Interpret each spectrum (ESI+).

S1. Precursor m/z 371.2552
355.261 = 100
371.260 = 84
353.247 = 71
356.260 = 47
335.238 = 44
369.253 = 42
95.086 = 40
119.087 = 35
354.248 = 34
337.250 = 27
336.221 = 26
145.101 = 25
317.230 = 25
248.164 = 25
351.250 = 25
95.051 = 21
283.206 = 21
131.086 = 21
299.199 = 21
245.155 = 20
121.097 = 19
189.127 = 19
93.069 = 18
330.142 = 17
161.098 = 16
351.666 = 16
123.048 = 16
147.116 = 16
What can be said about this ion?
Tentative composition C24H35O3+. May be an in-source fragment. Retention 364 s.

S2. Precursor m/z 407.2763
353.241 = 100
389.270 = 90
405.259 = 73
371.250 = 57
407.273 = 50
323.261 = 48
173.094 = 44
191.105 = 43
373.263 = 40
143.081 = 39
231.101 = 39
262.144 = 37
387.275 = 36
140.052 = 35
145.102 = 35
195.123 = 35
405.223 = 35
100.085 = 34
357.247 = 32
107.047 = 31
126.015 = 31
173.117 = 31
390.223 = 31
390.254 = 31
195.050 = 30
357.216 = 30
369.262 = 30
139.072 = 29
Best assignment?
Tentative composition C24H39O5+. Retention 363 s.

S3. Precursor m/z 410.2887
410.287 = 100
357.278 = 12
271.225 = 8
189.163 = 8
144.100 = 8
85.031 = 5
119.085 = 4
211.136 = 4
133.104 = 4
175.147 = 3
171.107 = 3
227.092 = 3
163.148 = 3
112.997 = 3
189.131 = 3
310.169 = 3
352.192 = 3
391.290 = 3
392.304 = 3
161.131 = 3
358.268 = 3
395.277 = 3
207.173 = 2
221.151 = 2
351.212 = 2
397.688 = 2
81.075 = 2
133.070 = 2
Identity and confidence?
Tentative composition C23H40NO5+. A better scan would help confirm this. Retention 369 s.

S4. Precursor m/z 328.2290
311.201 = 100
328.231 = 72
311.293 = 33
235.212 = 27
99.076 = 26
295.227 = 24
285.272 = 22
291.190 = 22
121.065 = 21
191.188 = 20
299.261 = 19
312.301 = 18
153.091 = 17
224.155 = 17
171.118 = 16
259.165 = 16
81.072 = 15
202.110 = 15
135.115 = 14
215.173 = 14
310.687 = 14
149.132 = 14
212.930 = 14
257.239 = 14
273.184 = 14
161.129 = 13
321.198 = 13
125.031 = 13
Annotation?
Tentative composition C18H34NO2S+. A better scan would help confirm this. Some main peaks are unassigned, so the spectrum may be mixed. Retention 372 s.

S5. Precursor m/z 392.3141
356.294 = 100 C24H38NO+
373.273 = 32
355.262 = 23
339.267 = 21 C24H35O+
357.295 = 20
392.311 = 15 C24H42NO3+ (precursor)
374.302 = 14 C24H40NO2+
390.273 = 7
375.307 = 7
133.099 = 6
159.119 = 6
337.249 = 6
215.176 = 6
372.263 = 5
327.269 = 5 C23H35O+
321.257 = 5 C24H33+
358.304 = 5
135.117 = 5 C10H15+
199.148 = 5 C15H19+
354.247 = 5
131.085 = 4 C10H11+
161.131 = 4
336.242 = 4
185.130 = 4
309.257 = 4
340.266 = 3
121.100 = 3
201.163 = 3
Annotation?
Tentatively CC(CCC(N)=O)C1CCC2C3CCC4CC(O)CCC4(C)C3CC(O)C12C or a related isomer (C24H41NO3, [M+H]+). Likely class: Steroids and steroid derivatives. Retention 362 s.
Candidates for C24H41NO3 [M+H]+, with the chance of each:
CC(CCC(N)=O)C1CCC2C3CCC4CC(O)CCC4(C)C3CC(O)C12C, p=21%
CC(CCC(N)=O)C1CCC2C3C(O)CC4CC(O)CCC4(C)C3CCC12C, p=13%
none of these, p=66%

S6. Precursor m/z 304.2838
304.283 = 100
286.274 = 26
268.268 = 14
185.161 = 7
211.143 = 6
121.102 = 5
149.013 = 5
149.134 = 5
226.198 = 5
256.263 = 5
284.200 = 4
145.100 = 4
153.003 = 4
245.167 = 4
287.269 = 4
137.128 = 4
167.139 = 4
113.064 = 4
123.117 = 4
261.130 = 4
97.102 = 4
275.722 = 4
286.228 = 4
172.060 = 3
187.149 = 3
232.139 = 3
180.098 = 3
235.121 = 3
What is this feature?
Tentative composition C17H38NO3+. Retention 374 s.

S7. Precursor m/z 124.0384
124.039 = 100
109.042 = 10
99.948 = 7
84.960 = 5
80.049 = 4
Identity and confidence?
Tentative composition C6H6NO2+. Retention 366 s.

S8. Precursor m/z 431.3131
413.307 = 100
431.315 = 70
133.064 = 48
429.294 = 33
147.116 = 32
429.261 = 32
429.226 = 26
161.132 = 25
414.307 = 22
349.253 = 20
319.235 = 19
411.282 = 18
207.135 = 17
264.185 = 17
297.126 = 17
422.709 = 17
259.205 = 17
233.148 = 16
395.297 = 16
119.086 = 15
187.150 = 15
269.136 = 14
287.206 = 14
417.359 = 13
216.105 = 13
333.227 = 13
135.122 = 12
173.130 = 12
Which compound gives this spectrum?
Tentative composition C27H43O4+. Retention 367 s.

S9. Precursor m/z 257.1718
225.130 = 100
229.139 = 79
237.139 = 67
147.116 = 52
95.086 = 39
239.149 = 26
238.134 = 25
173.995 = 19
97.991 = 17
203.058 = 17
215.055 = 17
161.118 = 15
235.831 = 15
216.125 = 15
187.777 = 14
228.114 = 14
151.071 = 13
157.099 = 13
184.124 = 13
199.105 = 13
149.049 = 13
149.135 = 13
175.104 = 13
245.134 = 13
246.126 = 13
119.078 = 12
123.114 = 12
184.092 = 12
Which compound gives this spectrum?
Tentative composition C14H25O4+. A better scan would help confirm this. Some main peaks are unassigned, so the spectrum may be mixed. Retention 373 s.

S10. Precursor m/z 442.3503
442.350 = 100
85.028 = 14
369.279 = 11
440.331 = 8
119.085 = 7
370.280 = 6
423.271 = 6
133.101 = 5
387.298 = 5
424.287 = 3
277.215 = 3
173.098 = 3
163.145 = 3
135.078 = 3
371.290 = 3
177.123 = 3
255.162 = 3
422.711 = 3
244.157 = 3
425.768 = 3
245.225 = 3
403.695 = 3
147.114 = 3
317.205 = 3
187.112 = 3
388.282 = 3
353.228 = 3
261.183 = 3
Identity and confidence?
Tentative composition C25H48NO5+. A better scan would help confirm this. Retention 368 s.

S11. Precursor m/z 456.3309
456.330 = 100 C25H46NO6+ (precursor)
277.215 = 14 C18H29O2+
121.102 = 14 C9H13+
414.296 = 14
421.256 = 11
161.130 = 9 C12H17+
133.101 = 9 C10H13+
171.115 = 8 C13H15+
337.207 = 8
454.322 = 7
357.282 = 7
135.082 = 6
175.149 = 6 C13H19+
203.141 = 6 C14H19O+
139.112 = 6 C9H15O+
403.240 = 6
441.275 = 6
329.130 = 6
437.281 = 6
151.110 = 6 C10H15O+
146.027 = 6
416.287 = 6
445.224 = 6
389.264 = 6 C24H37O4+
454.349 = 6
411.335 = 5
157.101 = 5 C12H13+
237.134 = 5 C10H21O6+
Identity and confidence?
Tentative composition C25H46NO6+. A better scan would help confirm this. Retention 362 s.

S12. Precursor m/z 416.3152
357.278 = 100 C24H37O2+
358.280 = 21
414.332 = 10
416.317 = 8 C26H42NO3+ (precursor)
161.132 = 7 C12H17+
275.197 = 6 C18H27O2+
119.081 = 6
175.147 = 6 C13H19+
135.115 = 6 C10H15+
221.155 = 6 C14H21O2+
201.165 = 5
81.071 = 5
147.115 = 5 C11H15+
375.289 = 5 C24H39O3+
109.103 = 4
195.137 = 4 C12H19O2+
133.105 = 4
289.216 = 4 C19H29O2+
339.269 = 4 C24H35O+
247.167 = 4
189.159 = 4
153.090 = 4
159.117 = 4
397.313 = 4
249.183 = 4
215.176 = 3
93.070 = 3
123.119 = 3
Annotation?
Ion formula C26H42NO3+; adduct and structure open. Likely class: Steroids and steroid derivatives. A better scan would help confirm this. Retention 371 s.

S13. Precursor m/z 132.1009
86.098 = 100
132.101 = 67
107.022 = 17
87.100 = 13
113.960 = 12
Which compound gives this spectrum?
Ion formula C6H14NO2+; adduct and structure open. A better scan would help confirm this. Retention 362 s.

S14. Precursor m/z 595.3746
595.376 = 100 C35H51N2O6+ (precursor)
541.345 = 76 C33H49O6+
577.356 = 47 C35H49N2O5+
559.347 = 46 C35H47N2O4+
188.068 = 42 C11H10NO2+
560.355 = 42
542.345 = 38 C32H48NO6+
205.095 = 36 C11H13N2O2+
337.250 = 28
578.358 = 15
593.349 = 10
593.319 = 9
592.479 = 9
355.267 = 9
279.233 = 8 C18H31O2+
338.247 = 8 C23H32NO+
213.166 = 8
287.132 = 8
229.155 = 8 C11H21N2O3+
579.410 = 8
146.060 = 7 C9H8NO+
575.285 = 7
319.248 = 7 C17H35O5+
593.405 = 7
161.129 = 7 C7H17N2O2+
199.151 = 7
590.325 = 7
189.076 = 7 C8H13O5+
Best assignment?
[M+H]+ of C35H50N2O6; best candidate, uncertain: Trp-CA, CC(CCC(=O)NC(Cc1c[nH]c2ccccc12)C(=O)O)C1CCC2C3C(O)CC4CC(O)CCC4(C)C3CC(O)C12C. Likely class: Steroids and steroid derivatives. Retention 367 s.
Candidates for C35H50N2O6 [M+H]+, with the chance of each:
Trp-CA, CC(CCC(=O)NC(Cc1c[nH]c2ccccc12)C(=O)O)C1CCC2C3C(O)CC4CC(O)CCC4(C)C3CC(O)C12C, p=67%
CC(CCC(=O)n1cc(CC(N)C(=O)O)c2ccccc21)C1CCC2C3C(O)CC4CC(O)CCC4(C)C3CC(O)C12C, p=4%
none of these, p=29%

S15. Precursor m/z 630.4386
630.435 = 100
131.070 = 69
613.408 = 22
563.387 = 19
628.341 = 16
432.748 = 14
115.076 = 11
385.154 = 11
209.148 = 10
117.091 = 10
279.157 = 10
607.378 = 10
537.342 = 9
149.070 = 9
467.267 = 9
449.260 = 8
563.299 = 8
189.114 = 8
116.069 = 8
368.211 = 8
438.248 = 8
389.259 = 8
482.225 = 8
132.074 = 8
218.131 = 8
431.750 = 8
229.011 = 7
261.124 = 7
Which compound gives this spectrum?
Tentative composition C30H64NO12+. A better scan would help confirm this. Retention 373 s.

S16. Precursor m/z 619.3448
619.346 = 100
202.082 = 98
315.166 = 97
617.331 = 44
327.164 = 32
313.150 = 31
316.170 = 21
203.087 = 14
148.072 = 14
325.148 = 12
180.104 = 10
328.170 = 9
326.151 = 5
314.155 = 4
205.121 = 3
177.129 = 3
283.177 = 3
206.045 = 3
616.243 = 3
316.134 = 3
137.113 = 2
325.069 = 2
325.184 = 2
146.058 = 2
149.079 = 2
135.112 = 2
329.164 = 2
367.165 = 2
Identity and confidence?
[M+Na]+ of C33H48N4O6; best candidate, uncertain: Stercobilinogen, CCC1C(=O)NC(Cc2[nH]c(Cc3[nH]c(CC4NC(=O)C(C)C4CC)c(C)c3CCC(=O)O)c(CCC(=O)O)c2C)C1C. Likely class: Tetrapyrroles and derivatives. Retention 357 s.
Candidates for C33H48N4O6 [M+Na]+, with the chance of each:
Stercobilinogen, CCC1C(=O)NC(Cc2[nH]c(Cc3[nH]c(CC4NC(=O)C(C)C4CC)c(C)c3CCC(=O)O)c(CCC(=O)O)c2C)C1C, p=68%
none of these, p=32%

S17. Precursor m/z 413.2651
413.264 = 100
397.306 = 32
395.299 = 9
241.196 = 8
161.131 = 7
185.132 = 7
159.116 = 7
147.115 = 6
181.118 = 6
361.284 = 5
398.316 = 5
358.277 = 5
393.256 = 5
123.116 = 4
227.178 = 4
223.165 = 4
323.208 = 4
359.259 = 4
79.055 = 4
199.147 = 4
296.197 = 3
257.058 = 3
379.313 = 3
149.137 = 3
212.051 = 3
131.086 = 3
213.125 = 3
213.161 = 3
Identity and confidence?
Tentative composition C24H38NaO4+. A better scan would help confirm this. Retention 381 s.

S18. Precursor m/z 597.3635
180.100 = 100
305.185 = 42 C17H25N2O3+
597.365 = 20 C33H49N4O6+ (precursor)
595.346 = 11
306.186 = 11
303.167 = 8
181.102 = 5
594.362 = 5
161.133 = 4
138.091 = 4
595.264 = 3
553.867 = 3
137.138 = 3
404.816 = 3
249.103 = 3
395.245 = 3
235.102 = 3
429.263 = 3
201.155 = 3
285.164 = 3
84.045 = 3
304.170 = 3
413.235 = 3
577.380 = 3
198.097 = 3
387.081 = 3
167.104 = 2
291.115 = 2
Best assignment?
[M+H]+ of C33H48N4O6; best candidate, uncertain: Stercobilinogen, CCC1C(=O)NC(Cc2[nH]c(Cc3[nH]c(CC4NC(=O)C(C)C4CC)c(C)c3CCC(=O)O)c(CCC(=O)O)c2C)C1C. Likely class: Tetrapyrroles and derivatives. Retention 360 s.
Candidates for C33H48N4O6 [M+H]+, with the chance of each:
Stercobilinogen, CCC1C(=O)NC(Cc2[nH]c(Cc3[nH]c(CC4NC(=O)C(C)C4CC)c(C)c3CCC(=O)O)c(CCC(=O)O)c2C)C1C, p=69%
none of these, p=31%

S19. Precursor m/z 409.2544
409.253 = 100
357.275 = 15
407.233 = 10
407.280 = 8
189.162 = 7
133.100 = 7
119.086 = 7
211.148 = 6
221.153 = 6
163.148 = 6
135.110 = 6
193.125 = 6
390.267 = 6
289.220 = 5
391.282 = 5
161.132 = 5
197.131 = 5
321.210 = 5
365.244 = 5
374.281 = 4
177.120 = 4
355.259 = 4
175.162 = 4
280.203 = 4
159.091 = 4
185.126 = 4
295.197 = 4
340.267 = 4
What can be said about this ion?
By mass alone: 163.148 C12H19+, 161.132 C12H17+, 119.086 C9H11+. No formula scored well. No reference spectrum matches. Retention 371 s.

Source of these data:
Source: Mus musculus
Instrument: maXis
Sample metadata: genotype: wild type; strain: C57Bl/6; time: 11 months; health: NASH, obesity, HCC; antibiotics: none; extract: ethanol-water (9:1); treatment: high-fat diet; material: feces; method: reverse phase C18, ESI positive, maXis Impact HD
Dataset: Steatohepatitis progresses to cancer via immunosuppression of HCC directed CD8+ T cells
